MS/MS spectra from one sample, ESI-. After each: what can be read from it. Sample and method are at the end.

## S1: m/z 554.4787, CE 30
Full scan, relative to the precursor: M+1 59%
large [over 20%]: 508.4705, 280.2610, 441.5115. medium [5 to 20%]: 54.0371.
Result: Ion formula probably C33H64NO5-. RT 1048 s.

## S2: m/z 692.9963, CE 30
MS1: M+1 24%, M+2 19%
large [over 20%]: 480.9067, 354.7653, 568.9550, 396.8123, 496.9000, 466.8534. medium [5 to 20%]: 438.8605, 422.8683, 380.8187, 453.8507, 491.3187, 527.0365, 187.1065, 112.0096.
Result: Likely inorganic or metal-containing ion. RT 1054 s.

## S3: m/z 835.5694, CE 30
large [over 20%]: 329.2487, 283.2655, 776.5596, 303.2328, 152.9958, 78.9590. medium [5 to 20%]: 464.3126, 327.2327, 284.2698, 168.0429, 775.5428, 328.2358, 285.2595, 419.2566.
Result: Likely formula C47H82NO9P ([M-H]-, ion C47H81NO9P-). The selected precursor is its M+1 isotope peak. RT 1055 s.

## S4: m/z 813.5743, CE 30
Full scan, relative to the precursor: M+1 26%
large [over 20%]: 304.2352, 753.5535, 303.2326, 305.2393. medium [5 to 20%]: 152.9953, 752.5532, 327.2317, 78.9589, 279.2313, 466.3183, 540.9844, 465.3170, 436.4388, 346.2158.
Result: Losses from the precursor: C2H4O2 to 753.5535. RT 1055 s.

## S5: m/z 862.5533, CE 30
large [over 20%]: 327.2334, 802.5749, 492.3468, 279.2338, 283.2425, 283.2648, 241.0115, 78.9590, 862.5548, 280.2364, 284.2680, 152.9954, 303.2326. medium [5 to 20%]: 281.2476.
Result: Lipid PI 36:2 (C45H83O13P, [M-H]-); chains and positions are not fixed. The selected precursor is its M+1 isotope peak. The spectrum may be mixed. RT 1046 s.

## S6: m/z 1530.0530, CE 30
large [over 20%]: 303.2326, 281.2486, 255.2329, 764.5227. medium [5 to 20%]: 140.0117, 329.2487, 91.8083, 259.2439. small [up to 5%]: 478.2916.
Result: The ion is C86H151N2O16P2-. Class: Glycerophospholipids. Another ion of the same compound would help confirm this. RT 1041 s.

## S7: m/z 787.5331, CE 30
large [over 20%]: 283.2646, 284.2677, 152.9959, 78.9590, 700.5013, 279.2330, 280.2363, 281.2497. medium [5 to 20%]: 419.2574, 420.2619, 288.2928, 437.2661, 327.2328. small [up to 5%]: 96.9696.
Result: Lipid PS 36:2 (C42H78NO10P, [M-H]-); chains and positions are not fixed. The selected precursor is its M+1 isotope peak. RT 1051 s.

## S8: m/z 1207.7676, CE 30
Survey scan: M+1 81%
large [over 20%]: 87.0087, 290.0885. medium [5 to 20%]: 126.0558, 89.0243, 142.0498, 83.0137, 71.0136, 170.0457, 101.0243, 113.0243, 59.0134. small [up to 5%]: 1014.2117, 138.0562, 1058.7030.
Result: Fragment formulas: 290.0885 C11H16NO8-, 126.0558 C6H8NO2-, 87.0087 C3H3O3-. Likely formula C61H112N2O21 ([M-H]-, ion C61H111N2O21-). RT 1061 s.
Chance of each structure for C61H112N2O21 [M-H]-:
- GM3 d20:0/18:1, CCCCCCC=CCCCCCCCCCC(=O)NC(COC1OC(CO)C(OC2OC(CO)C(O)C(OC3(C(=O)O)CC(O)C(NC(C)=O)C(C(O)C(O)CO)O3)C2O)C(O)C1O)C(O)CCCCCCCCCCCCCCCCC, p=17%
- GM3 d18:1/20:0, CCCCCCCCCCCCCC=CC(O)C(COC1OC(CO)C(OC2OC(CO)C(O)C(OC3(C(=O)O)CC(O)C(NC(C)=O)C(C(O)C(O)CO)O3)C2O)C(O)C1O)NC(=O)CCCCCCCCCCCCCCCCCCC, p=9%
- other, p=74%

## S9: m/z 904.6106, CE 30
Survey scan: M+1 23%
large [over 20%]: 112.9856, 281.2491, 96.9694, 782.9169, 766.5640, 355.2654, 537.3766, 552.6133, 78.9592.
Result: The ion is C51H87NO10P-. Class: Glycerophospholipids. A better scan would help confirm this. RT 1047 s.

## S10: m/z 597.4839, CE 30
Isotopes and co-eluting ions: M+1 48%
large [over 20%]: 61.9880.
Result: Formula candidates: C34H65N2O6- (score 0.17, explains 60%). RT 1060 s.

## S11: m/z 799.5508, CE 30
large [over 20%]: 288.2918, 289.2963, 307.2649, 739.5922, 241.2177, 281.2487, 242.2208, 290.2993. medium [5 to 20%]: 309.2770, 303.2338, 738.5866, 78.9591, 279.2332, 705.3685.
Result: Ion formula probably C44H80O10P-. Some main peaks are unassigned, so the spectrum may be mixed. The spectrum may be mixed. RT 1053 s.

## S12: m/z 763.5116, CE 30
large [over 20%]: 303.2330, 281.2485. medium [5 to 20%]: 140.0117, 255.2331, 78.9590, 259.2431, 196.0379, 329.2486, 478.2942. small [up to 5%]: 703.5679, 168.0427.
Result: Likely the lipid PE 38:6 (C43H74NO8P, [M-H]-). The selected precursor is its M+1 isotope peak. RT 1049 s.

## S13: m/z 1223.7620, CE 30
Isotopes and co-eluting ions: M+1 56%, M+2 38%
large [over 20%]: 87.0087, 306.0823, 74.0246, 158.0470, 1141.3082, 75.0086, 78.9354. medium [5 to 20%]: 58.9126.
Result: No confident match or formula. RT 1058 s.

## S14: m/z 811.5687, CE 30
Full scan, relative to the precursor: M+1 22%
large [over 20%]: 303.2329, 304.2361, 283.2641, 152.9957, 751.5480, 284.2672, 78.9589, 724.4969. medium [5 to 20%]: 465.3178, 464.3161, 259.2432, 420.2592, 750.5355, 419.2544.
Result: Lipid PC O-36:5 (C44H80NO7P, [M+HCOO]-); chains and positions are not fixed. The selected precursor is its M+1 isotope peak. RT 1043 s.

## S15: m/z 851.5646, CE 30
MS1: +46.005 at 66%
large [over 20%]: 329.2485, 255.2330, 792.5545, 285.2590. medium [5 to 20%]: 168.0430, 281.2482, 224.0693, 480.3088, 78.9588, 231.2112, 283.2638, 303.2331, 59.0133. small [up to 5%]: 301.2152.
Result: Likely the lipid PC 38:6 (C46H80NO8P, [M+HCOO]-). The selected precursor is its M+1 isotope peak. RT 1038 s.

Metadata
MS platform: Thermo Q Exactive Orbitrap
Preparation in this study: Heart tissue (15 mg) extracted with 90% isopropanol, dried, reconstituted in acetonitrile/isopropanol/water with Splash Lipidomix standards. C18 reversed-phase UHPLC, Q Exactive Orbitrap, data-dependent MS/MS, positive and negative mode in separate runs.
This injection: run type: pooled QC; method: negative mode; genotype: WT; treatment: High Fat Diet; material: Heart
Data set: Effect of high fat diet on heart lipidome in CHCHD10 mutant mice
